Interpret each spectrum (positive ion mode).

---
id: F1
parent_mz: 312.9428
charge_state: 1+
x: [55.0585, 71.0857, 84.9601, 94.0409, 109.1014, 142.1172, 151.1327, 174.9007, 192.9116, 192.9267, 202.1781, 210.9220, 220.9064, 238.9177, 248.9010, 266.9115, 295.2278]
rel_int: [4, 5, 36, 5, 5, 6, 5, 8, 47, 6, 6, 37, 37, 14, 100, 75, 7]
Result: Likely inorganic or metal-containing ion. Confidence 0.80. It comes off at 352 s.

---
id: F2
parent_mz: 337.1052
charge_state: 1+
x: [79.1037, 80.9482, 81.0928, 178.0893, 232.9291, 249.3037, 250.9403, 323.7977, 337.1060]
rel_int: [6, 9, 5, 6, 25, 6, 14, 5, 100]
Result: Ion formula probably C18H18NaO5+. This scan alone may not settle the call. It comes off at 354 s.

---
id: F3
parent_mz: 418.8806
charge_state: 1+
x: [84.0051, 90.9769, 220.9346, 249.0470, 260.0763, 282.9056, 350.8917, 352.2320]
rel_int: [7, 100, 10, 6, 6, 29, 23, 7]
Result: Likely inorganic or metal-containing ion. Confidence 0.80. It comes off at 353 s.

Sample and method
Sample metadata: blank or medium control
